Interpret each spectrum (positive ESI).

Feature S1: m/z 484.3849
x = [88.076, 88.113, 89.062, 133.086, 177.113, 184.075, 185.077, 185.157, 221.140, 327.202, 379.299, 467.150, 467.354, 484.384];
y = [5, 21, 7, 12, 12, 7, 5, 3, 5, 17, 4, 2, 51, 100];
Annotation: The ion is C24H54NO8+. Eluted at 1.2 min.

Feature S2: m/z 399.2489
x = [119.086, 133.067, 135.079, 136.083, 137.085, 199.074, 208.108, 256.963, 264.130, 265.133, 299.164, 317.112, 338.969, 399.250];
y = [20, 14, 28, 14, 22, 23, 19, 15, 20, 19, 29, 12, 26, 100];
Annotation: Best ion formula, uncertain: C18H40O7P+. A better scan would help confirm this. Eluted at 1.2 min.

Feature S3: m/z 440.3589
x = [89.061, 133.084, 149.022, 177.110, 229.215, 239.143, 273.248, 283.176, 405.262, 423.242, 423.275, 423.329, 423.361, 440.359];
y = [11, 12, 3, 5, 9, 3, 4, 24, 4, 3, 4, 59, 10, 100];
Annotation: Best ion formula, uncertain: C22H50NO7+. A better scan would help confirm this. Eluted at 1.2 min.

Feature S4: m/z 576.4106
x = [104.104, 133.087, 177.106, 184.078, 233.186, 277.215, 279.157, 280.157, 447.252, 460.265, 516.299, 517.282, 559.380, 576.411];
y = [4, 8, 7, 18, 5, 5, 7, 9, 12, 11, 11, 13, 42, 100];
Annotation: The ion is C30H58NO9+. A better scan would help confirm this. Eluted at 1.2 min.

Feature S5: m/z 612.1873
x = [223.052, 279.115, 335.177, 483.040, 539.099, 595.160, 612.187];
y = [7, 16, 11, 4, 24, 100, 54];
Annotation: Candidate ion formulas, none certain: C22H34N3O17+, score 0.62; C31H36BrFN3O4+, score 0.11. If C22H34N3O17+: assigned ions: 595.160 C22H31N2O17+, 539.099 C18H23N2O17+, 483.040 C14H15N2O17+, 335.177 C21H23N2O2+, 279.115 C17H15N2O2+, 223.052 C13H7N2O2+. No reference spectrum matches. Eluted at 1.2 min.

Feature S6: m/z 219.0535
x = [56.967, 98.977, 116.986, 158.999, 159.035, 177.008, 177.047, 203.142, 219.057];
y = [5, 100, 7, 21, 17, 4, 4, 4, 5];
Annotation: Likely metal adduct ion. Estimated probability 0.60. Eluted at 1.2 min.

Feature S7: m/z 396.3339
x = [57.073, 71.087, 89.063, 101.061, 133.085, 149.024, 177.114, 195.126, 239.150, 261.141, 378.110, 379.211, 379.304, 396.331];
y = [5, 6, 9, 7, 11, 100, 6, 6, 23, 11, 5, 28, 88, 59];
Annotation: Likely formula C20H42O6 ([M+NH4]+, ion C20H46NO6+). Eluted at 1.2 min.

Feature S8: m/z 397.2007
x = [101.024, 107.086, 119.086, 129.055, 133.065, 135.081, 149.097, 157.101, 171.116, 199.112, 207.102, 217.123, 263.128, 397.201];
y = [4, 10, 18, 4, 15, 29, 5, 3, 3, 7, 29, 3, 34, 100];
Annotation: Best ion formula, uncertain: C24H29O5+. Estimated probability 0.58. Eluted at 1.2 min.
Candidates for C24H30O6 [M+H-H2O]+, with the chance of each: Dimethyldibenzylidene sorbitol, Cc1ccc(C2OC3COC(c4ccc(C)c(C)c4)OC3C(C(O)CO)O2)cc1C: 10%; Cc1cc(C)cc(C2OC3COC(c4cc(C)cc(C)c4)OC3C(C(O)CO)O2)c1: 3%; none of these: 87%
Peak assignments: 397.201 = precursor; 263.128 = C15H19O4+ (loss of C9H10O); 217.123 = C14H17O2+ (loss of C10H12O3); 207.102 = C12H15O3+ (loss of C12H14O2); 199.112 = C14H15O+ (loss of C10H14O4); 171.116 = C13H15+; 157.101 = C12H13+; 149.097 = C10H13O+; 135.081 = C9H11O+; 133.065 = C9H9O+; 129.055 = C6H9O3+; 119.086 = C9H11+; 107.086 = C8H11+; 101.024 = C4H5O3+

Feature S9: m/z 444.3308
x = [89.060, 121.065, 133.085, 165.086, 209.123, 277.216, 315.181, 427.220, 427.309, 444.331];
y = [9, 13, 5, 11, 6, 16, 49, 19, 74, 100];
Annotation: Likely CC(C)(C)CC(C)(C)c1ccc(OCCOCCOCCOCCOCCO)cc1 (C24H42O6, [M+NH4]+). Estimated probability 0.72. Eluted at 1.2 min.
Candidates for C24H42O6 [M+NH4]+, with the chance of each: CC(C)(C)CC(C)(C)c1ccc(OCCOCCOCCOCCOCCO)cc1: 72%; CCCCCC(C)(C)c1ccc(OCCOCCOCCOCCOCCO)cc1: 5%; none of these: 23%
Peak assignments: 444.331 = precursor; 427.309 = C24H43O6+ (loss of NH3); 315.181 = C16H27O6+ (loss of C8H19N); 121.065 = C8H9O+

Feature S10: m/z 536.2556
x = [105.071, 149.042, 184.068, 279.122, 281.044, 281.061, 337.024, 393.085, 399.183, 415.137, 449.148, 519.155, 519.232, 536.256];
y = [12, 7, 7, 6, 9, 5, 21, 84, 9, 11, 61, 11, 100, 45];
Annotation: Mass differences fit NH3 to 519.232. Candidate ion formulas, none certain: C30H38ClF3NO2+, score 0.15. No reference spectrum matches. Eluted at 1.2 min.

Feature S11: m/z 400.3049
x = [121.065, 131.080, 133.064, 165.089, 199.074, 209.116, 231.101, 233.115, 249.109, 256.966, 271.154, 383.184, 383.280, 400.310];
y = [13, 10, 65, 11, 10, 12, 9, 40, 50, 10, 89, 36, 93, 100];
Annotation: Tentatively Triton X-45(n=4), CC(C)(C)CC(C)(C)c1ccc(OCCOCCOCCOCCO)cc1 (C22H38O5, [M+NH4]+). Estimated probability 0.55. Eluted at 1.3 min.
Candidates for C22H38O5 [M+NH4]+, with the chance of each: Triton X-45(n=4), CC(C)(C)CC(C)(C)c1ccc(OCCOCCOCCOCCO)cc1: 55%; CCCCCC(C)(C)c1ccc(OCCOCCOCCOCCO)cc1: 3%; none of these: 42%
Peak assignments: 400.310 = precursor; 383.280 = C22H39O5+ (loss of NH3); 271.154 = C14H23O5+ (loss of C8H19N); 209.116 = C12H17O3+ (loss of C10H25NO2); 133.064 = C9H9O+; 121.065 = C8H9O+

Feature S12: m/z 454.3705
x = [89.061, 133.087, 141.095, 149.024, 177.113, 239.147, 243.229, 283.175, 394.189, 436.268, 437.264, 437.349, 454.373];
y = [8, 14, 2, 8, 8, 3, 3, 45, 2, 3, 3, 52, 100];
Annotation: Tentatively CCCCCCCCCCCOCCOCCOCCOCCOCCOCCO or a related isomer (C23H48O7, [M+NH4]+). Likely class: Organooxygen compounds. Estimated probability 0.50. Eluted at 1.4 min.
Candidates for C23H48O7 [M+NH4]+, with the chance of each: CCCCCCCCCCCOCCOCCOCCOCCOCCOCCO: 39%; CCCCCCCCCC(C)OCCOCCOCCOCCOCCOCCO (in silico): 3%; none of these: 58%
Peak assignments: 454.373 = precursor; 437.349 = C23H49O7+ (loss of NH3); 283.175 = C12H27O7+ (loss of C11H25N); 177.113 = C8H17O4+; 133.087 = C6H13O3+

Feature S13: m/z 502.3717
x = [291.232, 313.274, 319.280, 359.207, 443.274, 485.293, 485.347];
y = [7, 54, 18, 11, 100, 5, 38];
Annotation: Best ion formula, uncertain: C27H52NO7+. Eluted at 1.5 min.

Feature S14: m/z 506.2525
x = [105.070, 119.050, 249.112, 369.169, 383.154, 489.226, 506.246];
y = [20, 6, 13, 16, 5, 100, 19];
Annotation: Best ion formula, uncertain: C30H36NO6+. Estimated probability 0.57. Eluted at 1.5 min.
Peak assignments: 489.226 = C30H33O6+ (loss of NH3); 369.169 = C22H25O5+ (loss of C8H11NO); 249.112 = C14H17O4+; 119.050 = C8H7O+; 105.070 = C8H9+

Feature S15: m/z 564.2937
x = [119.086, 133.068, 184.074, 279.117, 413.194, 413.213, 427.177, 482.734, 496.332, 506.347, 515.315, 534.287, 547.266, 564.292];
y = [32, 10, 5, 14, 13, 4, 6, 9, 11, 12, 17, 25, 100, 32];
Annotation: Mass differences fit CH2O to 534.287. Low-mass fragments fit 119.086 C9H11+. Candidate ion formulas, none certain: C25H46N3O9S+, score 0.17. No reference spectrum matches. Eluted at 1.6 min.

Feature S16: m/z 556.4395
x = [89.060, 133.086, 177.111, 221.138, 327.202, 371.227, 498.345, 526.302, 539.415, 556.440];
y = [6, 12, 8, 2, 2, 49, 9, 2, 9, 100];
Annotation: [M+NH4]+ of C28H58O9; probably Octaethylene glycol monododecyl ether, CCCCCCCCCCCCOCCOCCOCCOCCOCCOCCOCCOCCO or a near isomer. Likely class: Organooxygen compounds. Estimated probability 0.71. Eluted at 1.7 min.
Candidates for C28H58O9 [M+NH4]+, with the chance of each: Octaethylene glycol monododecyl ether, CCCCCCCCCCCCOCCOCCOCCOCCOCCOCCOCCOCCO: 71%; none of these: 29%
Peak assignments: 556.440 = precursor; 539.415 = C28H59O9+ (loss of NH3); 371.227 = C16H35O9+ (loss of C12H27N); 327.202 = C14H31O8+; 221.138 = C10H21O5+; 133.086 = C6H13O3+; 89.060 = C4H9O2+

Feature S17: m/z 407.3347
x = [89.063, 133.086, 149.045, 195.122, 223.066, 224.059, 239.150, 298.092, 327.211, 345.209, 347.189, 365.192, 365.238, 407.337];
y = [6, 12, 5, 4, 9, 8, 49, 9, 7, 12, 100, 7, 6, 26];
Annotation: Likely formula C22H46O6 ([M+H]+, ion C22H47O6+). Eluted at 1.8 min.

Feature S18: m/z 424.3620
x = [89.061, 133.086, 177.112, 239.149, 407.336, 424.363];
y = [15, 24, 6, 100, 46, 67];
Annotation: [M+NH4]+ of C22H46O6; probably Laureth-5, CCCCCCCCCCCCOCCOCCOCCOCCOCCO or a near isomer. Estimated probability 0.78. Eluted at 1.8 min.
Candidates for C22H46O6 [M+NH4]+, with the chance of each: Laureth-5, CCCCCCCCCCCCOCCOCCOCCOCCOCCO: 78%; CCCCCCCCCCC(C)OCCOCCOCCOCCOCCO: 4%; none of these: 18%
Peak assignments: 424.363 = precursor; 407.336 = C22H47O6+ (loss of NH3); 239.149 = C10H23O6+ (loss of C12H27N)

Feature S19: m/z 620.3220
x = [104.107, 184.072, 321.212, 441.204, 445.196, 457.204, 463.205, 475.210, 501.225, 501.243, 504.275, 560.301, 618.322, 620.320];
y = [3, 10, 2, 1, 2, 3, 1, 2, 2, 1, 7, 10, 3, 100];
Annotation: Mass differences fit C2H4O2 to 560.301. Low-mass fragments fit 104.107 C5H14NO+. Commonly read as 104.107 (choline), though other structures fit. No formula scored well. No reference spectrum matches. Eluted at 1.8 min.

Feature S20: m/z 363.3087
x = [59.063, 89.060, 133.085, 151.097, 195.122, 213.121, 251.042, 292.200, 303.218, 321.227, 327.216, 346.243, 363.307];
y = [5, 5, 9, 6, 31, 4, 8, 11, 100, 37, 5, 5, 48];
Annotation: The ion is C20H43O5+. A better scan would help confirm this. Some main peaks are unassigned, so the spectrum may be mixed. Eluted at 1.9 min.

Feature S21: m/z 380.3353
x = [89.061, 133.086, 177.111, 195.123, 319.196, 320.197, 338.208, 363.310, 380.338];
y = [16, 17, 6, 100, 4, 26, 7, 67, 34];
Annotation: [M+NH4]+ of C20H42O5; probably 3,6,9,12-Tetraoxatetracosan-1-ol, CCCCCCCCCCCCOCCOCCOCCOCCO or a near isomer. Estimated probability 0.78. Eluted at 1.9 min.
Candidates for C20H42O5 [M+NH4]+, with the chance of each: 3,6,9,12-Tetraoxatetracosan-1-ol, CCCCCCCCCCCCOCCOCCOCCOCCO: 78%; 2-[2-[2-[2-(3-methylundecoxy)ethoxy]ethoxy]ethoxy]ethanol, CCCCCCCCC(C)CCOCCOCCOCCOCCO: 4%; none of these: 18%
Peak assignments: 380.338 = precursor; 363.310 = C20H43O5+ (loss of NH3); 195.123 = C8H19O5+ (loss of C12H27N)

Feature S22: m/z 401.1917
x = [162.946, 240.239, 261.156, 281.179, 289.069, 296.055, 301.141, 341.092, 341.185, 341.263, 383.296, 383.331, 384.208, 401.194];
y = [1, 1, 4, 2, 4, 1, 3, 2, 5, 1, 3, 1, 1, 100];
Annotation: Best ion formula, uncertain: C21H30NaO6+. Eluted at 1.9 min.

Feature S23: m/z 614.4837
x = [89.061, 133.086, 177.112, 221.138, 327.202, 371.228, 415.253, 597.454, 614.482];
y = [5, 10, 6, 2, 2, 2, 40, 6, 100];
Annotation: Likely formula C31H64O10 ([M+NH4]+, ion C31H68NO10+). Estimated probability 0.85. Eluted at 2.0 min.
Candidates for C31H64O10 [M+NH4]+, with the chance of each: CCCCCCCCCCCCCOCCOCCOCCOCCOCCOCCOCCOCCOCCO: 5%; CCCCCCCC(CCCCC)OCCOCCOCCOCCOCCOCCOCCOCCOCCO: 5%; CCCCCCCCCCCC(C)OCCOCCOCCOCCOCCOCCOCCOCCOCCO (in silico): 3%; none of these: 87%
Peak assignments: 614.482 = precursor; 415.253 = C18H39O10+ (loss of C13H29N); 371.228 = C16H35O9+; 327.202 = C14H31O8+; 221.138 = C10H21O5+; 177.112 = C8H17O4+; 133.086 = C6H13O3+; 89.061 = C4H9O2+

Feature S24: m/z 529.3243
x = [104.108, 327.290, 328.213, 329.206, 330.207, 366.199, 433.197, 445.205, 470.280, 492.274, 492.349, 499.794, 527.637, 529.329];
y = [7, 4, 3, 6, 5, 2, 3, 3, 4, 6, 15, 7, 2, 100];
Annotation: Low-mass fragments fit 104.108 C5H14NO+. Commonly read as 104.108 (choline), though other structures fit. No formula scored well. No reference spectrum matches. Eluted at 2.0 min.

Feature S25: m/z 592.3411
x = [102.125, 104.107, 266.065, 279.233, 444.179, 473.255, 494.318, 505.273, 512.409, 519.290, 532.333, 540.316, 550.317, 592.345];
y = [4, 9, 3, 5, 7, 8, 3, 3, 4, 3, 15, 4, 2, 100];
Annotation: Low-mass fragments fit 104.107 C5H14NO+. Commonly read as 104.107 (choline), though other structures fit. Candidate ion formulas, none certain: C39H46NO4+, score 0.19. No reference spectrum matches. Eluted at 2.0 min.

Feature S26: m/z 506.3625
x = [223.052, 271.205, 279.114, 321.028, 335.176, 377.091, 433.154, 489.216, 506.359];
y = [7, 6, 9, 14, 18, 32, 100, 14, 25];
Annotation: Best ion formula, uncertain: C26H53NO6P+. Some main peaks are unassigned, so the spectrum may be mixed. Eluted at 2.1 min.

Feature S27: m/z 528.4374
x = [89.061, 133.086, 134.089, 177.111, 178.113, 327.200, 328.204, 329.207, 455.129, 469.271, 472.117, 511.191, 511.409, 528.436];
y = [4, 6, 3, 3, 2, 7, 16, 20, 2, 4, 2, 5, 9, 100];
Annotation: Best ion formula, uncertain: C27H60NO8+. The selected precursor is its M+2 isotope peak. Eluted at 2.1 min.

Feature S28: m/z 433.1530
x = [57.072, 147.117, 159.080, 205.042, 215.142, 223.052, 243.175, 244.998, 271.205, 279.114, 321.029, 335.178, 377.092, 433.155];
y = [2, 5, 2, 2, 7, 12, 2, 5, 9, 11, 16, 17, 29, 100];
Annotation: Mass differences fit C4H8 to 377.092, H3PO4 to 335.178. Candidate ion formulas, none certain: C24H27NaO4P+, score 0.11. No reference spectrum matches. Eluted at 2.1 min.

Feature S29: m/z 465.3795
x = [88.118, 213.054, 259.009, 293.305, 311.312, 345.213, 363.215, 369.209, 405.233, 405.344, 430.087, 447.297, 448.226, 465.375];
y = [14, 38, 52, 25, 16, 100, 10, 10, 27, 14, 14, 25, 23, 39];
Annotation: Best ion formula, uncertain: C25H53O7+. This ion alone may not settle the call. Eluted at 2.1 min.

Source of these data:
Sample origin: Rattus norvegicus
This injection: material: plasma; time: 52 weeks of diet; treatment: caloric restriction 40%; feeding state: Fed; genotype: high capacity runner; method: reversed phase LC-QTOF
Data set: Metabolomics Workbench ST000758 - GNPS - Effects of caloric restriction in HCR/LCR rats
